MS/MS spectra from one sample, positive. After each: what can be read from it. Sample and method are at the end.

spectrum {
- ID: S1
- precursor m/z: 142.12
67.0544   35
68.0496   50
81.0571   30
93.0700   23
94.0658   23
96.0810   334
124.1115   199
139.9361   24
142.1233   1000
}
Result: Small ions: 96.0810 C6H10N+, 68.0496 C4H6N+. Retention 17.2 min.

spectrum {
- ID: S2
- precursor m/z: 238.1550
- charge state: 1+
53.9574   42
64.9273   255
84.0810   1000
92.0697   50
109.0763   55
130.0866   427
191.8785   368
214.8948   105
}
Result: Small ions: 130.0866 C6H12NO2+, 109.0763 C6H9N2+, 84.0810 C5H10N+. Possible markers: 84.0810 (lysine or pipecolate immonium). Retention 15.8 min.

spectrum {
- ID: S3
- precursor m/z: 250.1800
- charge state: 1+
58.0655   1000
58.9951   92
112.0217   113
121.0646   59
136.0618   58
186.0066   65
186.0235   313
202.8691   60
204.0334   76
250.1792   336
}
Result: Small ions: 121.0646 C8H9O+, 58.0655 C3H8N+. Retention 14.6 min.

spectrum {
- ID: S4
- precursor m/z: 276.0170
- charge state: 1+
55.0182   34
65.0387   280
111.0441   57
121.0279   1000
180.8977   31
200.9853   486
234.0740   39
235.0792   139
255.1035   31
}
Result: Small ions: 111.0441 C6H7O2+, 65.0387 C5H5+. Retention 13.8 min.

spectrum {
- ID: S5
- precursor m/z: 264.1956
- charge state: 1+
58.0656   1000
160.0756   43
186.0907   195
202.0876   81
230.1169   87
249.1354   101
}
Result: Small ions: 58.0656 C3H8N+. Retention 16.1 min.

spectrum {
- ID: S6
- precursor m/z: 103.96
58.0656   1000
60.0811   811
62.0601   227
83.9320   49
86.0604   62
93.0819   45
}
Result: Unknown. Retention 16.4 min.

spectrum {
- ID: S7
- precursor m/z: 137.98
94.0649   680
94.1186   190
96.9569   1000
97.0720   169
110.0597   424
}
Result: Unknown. Retention 13.7 min.

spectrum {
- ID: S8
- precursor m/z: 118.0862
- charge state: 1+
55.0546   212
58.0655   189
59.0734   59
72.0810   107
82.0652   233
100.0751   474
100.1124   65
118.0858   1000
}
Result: Small ions: 72.0810 C4H10N+, 58.0655 C3H8N+, 55.0546 C4H7+. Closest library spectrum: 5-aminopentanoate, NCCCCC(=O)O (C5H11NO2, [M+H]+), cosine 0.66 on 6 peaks; too weak to name it. Retention 15.0 min.

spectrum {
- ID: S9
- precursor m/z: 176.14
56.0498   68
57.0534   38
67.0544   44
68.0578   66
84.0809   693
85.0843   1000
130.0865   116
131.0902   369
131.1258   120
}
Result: Small ions: 130.0865 C6H12NO2+, 84.0809 C5H10N+, 56.0498 C3H6N+. Possible markers: 84.0809 (lysine or pipecolate immonium). Retention 15.9 min.

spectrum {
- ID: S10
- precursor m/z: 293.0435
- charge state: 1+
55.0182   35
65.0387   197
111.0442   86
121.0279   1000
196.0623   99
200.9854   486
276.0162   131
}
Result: Small ions: 111.0442 C6H7O2+, 65.0387 C5H5+. Retention 14.0 min.

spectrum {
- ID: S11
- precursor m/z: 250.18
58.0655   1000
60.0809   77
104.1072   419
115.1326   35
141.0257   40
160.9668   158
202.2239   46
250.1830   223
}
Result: Small ions: 104.1072 C5H14NO+, 60.0809 C3H10N+, 58.0655 C3H8N+. Possible markers: 104.1072 (choline). Retention 15.7 min.

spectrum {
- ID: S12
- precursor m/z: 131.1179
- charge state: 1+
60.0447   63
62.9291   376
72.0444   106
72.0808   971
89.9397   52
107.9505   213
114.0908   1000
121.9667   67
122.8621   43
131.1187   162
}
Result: Small ions: 72.0808 C4H10N+, 72.0444 C3H6NO+, 60.0447 C2H6NO+. Retention 17.6 min.

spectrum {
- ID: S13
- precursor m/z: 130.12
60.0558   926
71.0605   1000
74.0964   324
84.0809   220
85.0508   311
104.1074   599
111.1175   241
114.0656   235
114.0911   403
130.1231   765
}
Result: Small ions: 84.0809 C5H10N+, 74.0964 C4H12N+, 71.0605 C3H7N2+. Possible markers: 84.0809 (lysine or pipecolate immonium). Retention 16.8 min.

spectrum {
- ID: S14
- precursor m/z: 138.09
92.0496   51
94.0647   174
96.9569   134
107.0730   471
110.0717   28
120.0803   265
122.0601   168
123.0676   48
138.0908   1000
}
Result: Small ions: 122.0601 C7H8NO+, 120.0803 C8H10N+, 110.0717 C5H8N3+, 94.0647 C6H8N+, 92.0496 C6H6N+. Possible markers: 120.0803 (phenylalanine immonium). Retention 17.3 min.

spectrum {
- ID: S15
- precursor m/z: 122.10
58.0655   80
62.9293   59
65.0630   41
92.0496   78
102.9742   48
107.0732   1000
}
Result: Unknown. Retention 18.6 min.

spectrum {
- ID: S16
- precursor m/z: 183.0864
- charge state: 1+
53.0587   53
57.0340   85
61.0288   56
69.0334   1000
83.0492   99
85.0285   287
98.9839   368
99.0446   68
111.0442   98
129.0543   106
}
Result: Small ions: 61.0288 C2H5O2+. Retention 14.1 min.

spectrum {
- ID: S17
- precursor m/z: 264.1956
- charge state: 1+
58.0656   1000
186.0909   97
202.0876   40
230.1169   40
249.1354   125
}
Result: Small ions: 58.0656 C3H8N+. Retention 16.6 min.

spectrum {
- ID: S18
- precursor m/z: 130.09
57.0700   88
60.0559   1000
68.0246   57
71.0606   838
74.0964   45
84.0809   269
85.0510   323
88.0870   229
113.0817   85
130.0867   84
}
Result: Not annotated. Retention 17.8 min.

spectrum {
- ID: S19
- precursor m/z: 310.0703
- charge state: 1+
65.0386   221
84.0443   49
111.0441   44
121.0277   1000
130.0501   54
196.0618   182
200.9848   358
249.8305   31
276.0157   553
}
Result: Small ions: 130.0501 C5H8NO3+, 65.0386 C5H5+. Retention 13.9 min.

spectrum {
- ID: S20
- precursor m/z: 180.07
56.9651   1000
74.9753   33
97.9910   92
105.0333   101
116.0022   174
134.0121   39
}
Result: Probably not a sample metabolite as such: calcium adduct ion, CaC8H14NO+. Retention 18.4 min.

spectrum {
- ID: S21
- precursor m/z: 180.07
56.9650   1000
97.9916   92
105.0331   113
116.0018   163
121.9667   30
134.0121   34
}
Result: Probably not a sample metabolite as such: calcium adduct ion, CaC8H14NO+. Retention 14.6 min.

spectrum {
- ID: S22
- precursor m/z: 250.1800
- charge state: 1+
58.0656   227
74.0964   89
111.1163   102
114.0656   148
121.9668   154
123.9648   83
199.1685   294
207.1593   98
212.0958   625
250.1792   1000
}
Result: Small ions: 111.1163 C8H15+, 74.0964 C4H12N+, 58.0656 C3H8N+. Retention 14.1 min.

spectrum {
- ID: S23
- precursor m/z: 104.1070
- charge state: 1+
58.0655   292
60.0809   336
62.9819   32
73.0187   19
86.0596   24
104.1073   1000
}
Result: Small ions: 60.0809 C3H10N+, 58.0655 C3H8N+. Retention 18.2 min.

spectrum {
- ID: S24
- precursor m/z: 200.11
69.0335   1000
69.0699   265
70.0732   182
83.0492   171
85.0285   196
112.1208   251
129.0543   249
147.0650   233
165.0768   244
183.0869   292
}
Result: Small ions: 83.0492 C5H7O+, 69.0699 C5H9+, 69.0335 C4H5O+. Retention 18.4 min.

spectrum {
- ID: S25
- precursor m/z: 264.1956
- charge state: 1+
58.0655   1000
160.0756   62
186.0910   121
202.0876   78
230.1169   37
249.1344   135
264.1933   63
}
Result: Small ions: 58.0655 C3H8N+. Retention 15.5 min.

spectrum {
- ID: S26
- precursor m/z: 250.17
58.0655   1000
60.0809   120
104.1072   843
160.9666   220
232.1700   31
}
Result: Small ions: 104.1072 C5H14NO+, 60.0809 C3H10N+, 58.0655 C3H8N+. Possible markers: 104.1072 (choline). Retention 15.5 min.

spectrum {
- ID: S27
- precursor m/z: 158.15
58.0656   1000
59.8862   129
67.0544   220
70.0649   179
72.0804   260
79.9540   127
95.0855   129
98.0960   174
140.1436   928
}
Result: Not annotated. Retention 13.9 min.

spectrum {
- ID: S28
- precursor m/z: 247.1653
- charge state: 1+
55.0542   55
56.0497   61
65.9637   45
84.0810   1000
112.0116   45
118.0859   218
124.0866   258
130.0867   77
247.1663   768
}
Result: Small ions: 130.0867 C6H12NO2+, 124.0866 C6H10N3+, 118.0859 C5H12NO2+, 84.0810 C5H10N+, 56.0497 C3H6N+, 55.0542 C4H7+. Possible markers: 84.0810 (lysine or pipecolate immonium). Retention 14.2 min.

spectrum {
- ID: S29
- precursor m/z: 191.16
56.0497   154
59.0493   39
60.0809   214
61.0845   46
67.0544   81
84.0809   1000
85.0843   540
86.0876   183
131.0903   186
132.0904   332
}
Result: Unknown. Retention 16.3 min.

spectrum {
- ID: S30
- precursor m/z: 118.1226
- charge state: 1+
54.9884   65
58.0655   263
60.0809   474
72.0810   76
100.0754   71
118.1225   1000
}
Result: Small ions: 72.0810 C4H10N+, 60.0809 C3H10N+, 58.0655 C3H8N+. Retention 16.6 min.

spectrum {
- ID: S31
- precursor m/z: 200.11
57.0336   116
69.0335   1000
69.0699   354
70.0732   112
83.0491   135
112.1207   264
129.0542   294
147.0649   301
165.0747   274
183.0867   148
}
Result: Small ions: 83.0491 C5H7O+, 69.0699 C5H9+, 69.0335 C4H5O+, 57.0336 C3H5O+. Retention 16.7 min.

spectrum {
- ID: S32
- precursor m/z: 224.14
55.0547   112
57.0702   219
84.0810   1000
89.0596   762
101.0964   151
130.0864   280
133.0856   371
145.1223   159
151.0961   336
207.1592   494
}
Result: Small ions: 145.1223 C8H17O2+, 130.0864 C6H12NO2+, 101.0964 C6H13O+, 89.0596 C4H9O2+, 84.0810 C5H10N+, 57.0702 C4H9+, 55.0547 C4H7+. Possible markers: 89.0596 (polyethylene glycol unit), 84.0810 (lysine or pipecolate immonium). Retention 16.2 min.

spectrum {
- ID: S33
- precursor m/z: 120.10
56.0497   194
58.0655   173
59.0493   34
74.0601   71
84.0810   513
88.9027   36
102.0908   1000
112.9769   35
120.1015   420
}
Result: Small ions: 74.0601 C3H8NO+. Retention 13.8 min.

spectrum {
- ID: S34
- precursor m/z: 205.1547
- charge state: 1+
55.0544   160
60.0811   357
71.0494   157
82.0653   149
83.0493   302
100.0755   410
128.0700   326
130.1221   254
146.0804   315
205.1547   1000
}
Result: Small ions: 100.0755 C5H10NO+, 83.0493 C5H7O+, 71.0494 C4H7O+, 60.0811 C3H10N+, 55.0544 C4H7+. Retention 15.1 min.

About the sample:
Organism or sample type: Homo sapiens
MS platform: Q Exactive
This injection: material: urine; smoking: ExSmoker; extract: chloroform/methanol/water (1:3:1); clinical group: resistant hypertension patients; method: pHILIC, Q Exactive, positive mode MS/MS
Data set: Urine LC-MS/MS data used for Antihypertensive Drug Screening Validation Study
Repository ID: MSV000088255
